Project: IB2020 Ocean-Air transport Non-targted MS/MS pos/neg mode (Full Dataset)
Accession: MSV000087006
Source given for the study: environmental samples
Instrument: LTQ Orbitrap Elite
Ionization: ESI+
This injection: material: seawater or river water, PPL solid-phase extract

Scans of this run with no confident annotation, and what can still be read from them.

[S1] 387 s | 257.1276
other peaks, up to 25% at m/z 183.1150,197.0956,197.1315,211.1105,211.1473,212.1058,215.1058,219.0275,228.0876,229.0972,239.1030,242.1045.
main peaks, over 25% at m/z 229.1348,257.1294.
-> Ion formula probably C15H17N2O2+. A better scan would help confirm this.

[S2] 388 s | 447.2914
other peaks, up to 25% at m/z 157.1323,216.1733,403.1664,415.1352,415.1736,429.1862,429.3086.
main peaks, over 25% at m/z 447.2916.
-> Ion formula C21H44NaO8+; adduct and structure open. Another ion of the same compound would help confirm this.

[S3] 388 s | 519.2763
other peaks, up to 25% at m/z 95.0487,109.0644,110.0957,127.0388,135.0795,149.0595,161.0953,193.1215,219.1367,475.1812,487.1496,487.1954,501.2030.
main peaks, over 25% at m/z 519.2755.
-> Ion formula probably C23H44NaO11+. Another ion of the same compound would help confirm this.

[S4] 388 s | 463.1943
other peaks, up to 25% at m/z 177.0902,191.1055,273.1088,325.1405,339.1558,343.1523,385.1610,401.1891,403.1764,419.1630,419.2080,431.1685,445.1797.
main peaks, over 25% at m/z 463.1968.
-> Unassigned.

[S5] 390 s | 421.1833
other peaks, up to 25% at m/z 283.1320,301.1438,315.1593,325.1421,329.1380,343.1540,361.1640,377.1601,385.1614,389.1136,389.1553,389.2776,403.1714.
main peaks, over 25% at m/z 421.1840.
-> Ion formula C22H29O8+; adduct and structure open. A better scan would help confirm this.

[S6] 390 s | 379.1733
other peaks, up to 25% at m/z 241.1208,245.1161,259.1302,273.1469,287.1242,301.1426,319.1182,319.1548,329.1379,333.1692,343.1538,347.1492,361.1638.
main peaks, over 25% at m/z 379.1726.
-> Ion formula C20H27O7+; adduct and structure open.

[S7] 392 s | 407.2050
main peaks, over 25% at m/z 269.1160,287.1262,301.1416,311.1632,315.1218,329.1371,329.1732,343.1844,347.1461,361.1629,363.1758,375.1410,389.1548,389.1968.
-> C22H31O7+; most likely C22H30O7 as [M+H]+. No structure assigned.
Peak assignments: 361.1629 C20H25O6+ (loss of C2H6O); 347.1461 C19H23O6+ (loss of C3H8O); 329.1732 C20H25O4+ (loss of C2H6O3); 329.1371 C19H21O5+ (loss of C3H10O2); 311.1632 C20H23O3+ (loss of C2H8O4); 301.1416 C18H21O4+ (loss of C4H10O3); 287.1262 C17H19O4+ (loss of C5H12O3)

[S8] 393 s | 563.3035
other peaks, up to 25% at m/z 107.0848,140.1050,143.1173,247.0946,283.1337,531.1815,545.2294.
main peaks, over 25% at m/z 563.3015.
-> Ion formula probably C25H48NaO12+. Another ion of the same compound would help confirm this.
